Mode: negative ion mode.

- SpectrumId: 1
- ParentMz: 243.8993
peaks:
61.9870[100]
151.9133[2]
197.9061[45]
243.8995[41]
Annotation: Reads as inorganic or metal-containing ion. A better scan would help confirm this. Confidence 0.78. Observed at 13.6 min. CE 30.

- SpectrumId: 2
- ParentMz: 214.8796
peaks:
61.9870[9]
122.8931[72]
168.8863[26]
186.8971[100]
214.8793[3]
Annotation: Reads as inorganic or metal-containing ion. Confidence 0.80. Observed at 13.5 min. CE 30.

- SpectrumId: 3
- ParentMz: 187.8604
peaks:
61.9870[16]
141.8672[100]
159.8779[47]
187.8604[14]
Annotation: Reads as inorganic or metal-containing ion. Confidence 0.80. Observed at 13.5 min. CE 30.

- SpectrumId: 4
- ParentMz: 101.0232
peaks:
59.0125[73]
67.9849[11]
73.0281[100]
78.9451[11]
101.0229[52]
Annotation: Ion formula probably C4H5O3-. Confidence 0.81. Observed at 13.5 min. CE 30.
Fragment ions: 59.0125 = C2H3O2- | 73.0281 = C3H5O2- | 101.0229 = C4H5O3- (precursor)

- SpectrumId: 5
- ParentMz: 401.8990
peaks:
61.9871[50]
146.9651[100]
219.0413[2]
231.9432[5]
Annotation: Probably not a sample metabolite as such: salt cluster ion, N5O15Na4-. Confidence 0.97. Observed at 13.5 min. CE 30.

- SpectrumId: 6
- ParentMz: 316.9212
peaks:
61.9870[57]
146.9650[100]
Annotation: Reads as inorganic or metal-containing ion. Confidence 0.65. Observed at 13.5 min. CE 30.

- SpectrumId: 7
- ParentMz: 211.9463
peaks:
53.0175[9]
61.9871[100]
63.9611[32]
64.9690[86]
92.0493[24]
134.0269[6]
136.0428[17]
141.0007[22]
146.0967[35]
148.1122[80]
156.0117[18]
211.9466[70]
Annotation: Unassigned. The spectrum may be mixed. Observed at 13.5 min. CE 30.

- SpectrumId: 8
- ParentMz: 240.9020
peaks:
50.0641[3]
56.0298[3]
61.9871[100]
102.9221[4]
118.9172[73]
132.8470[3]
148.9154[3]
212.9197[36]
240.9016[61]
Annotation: Reads as inorganic or metal-containing ion. Confidence 0.80. Observed at 13.5 min. CE 30.

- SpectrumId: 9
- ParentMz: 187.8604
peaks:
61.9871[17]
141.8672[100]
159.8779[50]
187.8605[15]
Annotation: Reads as inorganic or metal-containing ion. Confidence 0.80. Observed at 13.5 min. CE 30.

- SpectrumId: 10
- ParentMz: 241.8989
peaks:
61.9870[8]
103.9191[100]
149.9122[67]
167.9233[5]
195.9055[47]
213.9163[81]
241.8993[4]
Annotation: Reads as inorganic or metal-containing ion. Confidence 0.80. Observed at 13.6 min. CE 30.

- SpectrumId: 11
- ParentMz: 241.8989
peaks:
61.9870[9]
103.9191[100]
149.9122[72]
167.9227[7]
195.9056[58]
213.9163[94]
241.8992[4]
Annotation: Reads as inorganic or metal-containing ion. Confidence 0.80. Observed at 13.5 min. CE 30.

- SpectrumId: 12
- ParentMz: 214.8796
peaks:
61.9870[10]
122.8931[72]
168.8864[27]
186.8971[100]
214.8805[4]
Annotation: Reads as inorganic or metal-containing ion. Confidence 0.80. Observed at 13.5 min. CE 30.

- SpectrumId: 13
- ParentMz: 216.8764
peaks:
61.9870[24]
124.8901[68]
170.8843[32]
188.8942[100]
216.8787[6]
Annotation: Reads as inorganic or metal-containing ion. Confidence 0.80. Observed at 13.5 min. CE 30.

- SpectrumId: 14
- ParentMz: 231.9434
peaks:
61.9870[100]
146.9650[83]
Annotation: Probably not a sample metabolite as such: salt cluster ion, N3O9Na2-. Confidence 0.97. Observed at 13.5 min. CE 30.

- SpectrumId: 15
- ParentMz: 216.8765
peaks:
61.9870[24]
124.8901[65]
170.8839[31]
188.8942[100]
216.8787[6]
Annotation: Reads as inorganic or metal-containing ion. Confidence 0.80. Observed at 13.5 min. CE 30.

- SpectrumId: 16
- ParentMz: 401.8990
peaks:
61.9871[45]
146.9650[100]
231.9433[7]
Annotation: Probably not a sample metabolite as such: salt cluster ion, N5O15Na4-. Confidence 0.97. Observed at 13.6 min. CE 30.

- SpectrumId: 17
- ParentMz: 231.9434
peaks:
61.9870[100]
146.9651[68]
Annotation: Probably not a sample metabolite as such: salt cluster ion, N3O9Na2-. Confidence 0.97. Observed at 13.6 min. CE 30.

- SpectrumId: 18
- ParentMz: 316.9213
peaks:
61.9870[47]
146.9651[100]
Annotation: Reads as inorganic or metal-containing ion. Confidence 0.65. Observed at 13.5 min. CE 30.

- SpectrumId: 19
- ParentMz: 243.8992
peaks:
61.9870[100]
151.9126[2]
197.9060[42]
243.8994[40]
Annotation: Reads as inorganic or metal-containing ion. A better scan would help confirm this. Confidence 0.78. Observed at 13.5 min. CE 30.

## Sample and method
Sample origin: Arabidopsis thaliana
Instrument: Thermo Q Exactive HF hybrid Orbitrap
Sample: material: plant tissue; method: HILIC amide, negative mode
Dataset: Arabidopsis Nit1 knockout metabolomics
Repository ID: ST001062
